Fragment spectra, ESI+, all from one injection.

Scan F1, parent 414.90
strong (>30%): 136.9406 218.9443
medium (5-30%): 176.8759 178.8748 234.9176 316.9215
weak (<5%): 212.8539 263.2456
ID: Reads as inorganic or metal-containing ion. This scan alone may not settle the call. Observed at 962 s.

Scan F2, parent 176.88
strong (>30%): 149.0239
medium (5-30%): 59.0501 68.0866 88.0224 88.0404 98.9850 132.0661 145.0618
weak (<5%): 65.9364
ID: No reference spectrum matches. Formula: undetermined. Observed at 995 s.

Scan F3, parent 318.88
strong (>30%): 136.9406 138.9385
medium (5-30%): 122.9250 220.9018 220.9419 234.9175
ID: Reads as inorganic or metal-containing ion. Observed at 963 s.

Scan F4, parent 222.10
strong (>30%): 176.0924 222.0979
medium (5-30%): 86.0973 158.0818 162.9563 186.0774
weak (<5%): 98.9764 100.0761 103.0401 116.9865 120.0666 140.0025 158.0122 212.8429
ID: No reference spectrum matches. Formula: undetermined. By mass alone: 158.0818 C7H12NO3+, 120.0666 C4H10NO3+, 103.0401 C4H7O3+, 86.0973 C5H12N+. Often a marker: 86.0973 (leucine or isoleucine immonium); isomers are possible. Observed at 994 s.

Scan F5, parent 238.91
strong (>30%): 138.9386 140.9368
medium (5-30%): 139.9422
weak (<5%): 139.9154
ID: Reads as inorganic or metal-containing ion. Observed at 960 s.

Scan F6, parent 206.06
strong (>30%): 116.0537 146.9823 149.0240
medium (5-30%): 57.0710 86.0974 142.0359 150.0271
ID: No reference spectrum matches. Formula: undetermined. By mass alone: 86.0974 C5H12N+, 57.0710 C4H9+. Observed at 999 s.

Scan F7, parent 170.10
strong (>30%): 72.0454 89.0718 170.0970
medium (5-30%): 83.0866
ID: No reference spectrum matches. Formula: undetermined. By mass alone: 83.0866 C6H11+. Observed at 1002 s.

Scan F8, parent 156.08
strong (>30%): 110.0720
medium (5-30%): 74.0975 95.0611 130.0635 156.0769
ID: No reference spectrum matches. Formula: undetermined. By mass alone: 74.0975 C4H12N+. Observed at 968 s.

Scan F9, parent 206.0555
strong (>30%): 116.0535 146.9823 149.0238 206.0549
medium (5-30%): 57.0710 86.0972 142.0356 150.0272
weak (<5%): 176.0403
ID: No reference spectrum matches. Formula: undetermined. Observed at 988 s.

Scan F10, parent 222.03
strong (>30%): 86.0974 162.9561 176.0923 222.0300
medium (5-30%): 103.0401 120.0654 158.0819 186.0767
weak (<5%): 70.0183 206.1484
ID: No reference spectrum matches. Formula: undetermined. By mass alone: 103.0401 C4H7O3+. Observed at 992 s.

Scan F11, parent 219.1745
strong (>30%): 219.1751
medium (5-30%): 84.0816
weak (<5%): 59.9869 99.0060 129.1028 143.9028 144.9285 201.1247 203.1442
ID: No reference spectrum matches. Formula: undetermined. Observed at 990 s.

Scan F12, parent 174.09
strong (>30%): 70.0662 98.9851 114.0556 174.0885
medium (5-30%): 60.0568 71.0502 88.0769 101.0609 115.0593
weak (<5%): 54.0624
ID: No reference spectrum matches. Formula: undetermined. By mass alone: 101.0609 C5H9O2+, 88.0769 C4H10NO+, 71.0502 C4H7O+, 70.0662 C4H8N+. Often a marker: 70.0662 (proline immonium); isomers are possible. Observed at 992 s.

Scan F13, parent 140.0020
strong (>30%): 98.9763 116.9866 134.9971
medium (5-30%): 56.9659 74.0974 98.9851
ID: Reads as inorganic or metal-containing ion. Observed at 996 s.

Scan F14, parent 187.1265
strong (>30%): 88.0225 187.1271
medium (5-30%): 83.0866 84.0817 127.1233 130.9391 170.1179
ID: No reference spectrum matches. Formula: undetermined. By mass alone: 127.1233 C7H15N2+, 84.0817 C5H10N+, 83.0866 C6H11+. Observed at 1003 s.

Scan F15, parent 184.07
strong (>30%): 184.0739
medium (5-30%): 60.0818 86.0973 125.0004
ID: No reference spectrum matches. Formula: undetermined. By mass alone: 60.0818 C3H10N+. Observed at 964 s.

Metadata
Instrument: Q Exactive
Preparation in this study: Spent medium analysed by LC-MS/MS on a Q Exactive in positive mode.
Run type: medium control
Treatment: no bacteria (control)
Material: spent medium
Method: Q Exactive, positive mode, LC-MS/MS
Study: Avena isolates exudates uptake
Keywords: Avena, isolates, exudates, uptake
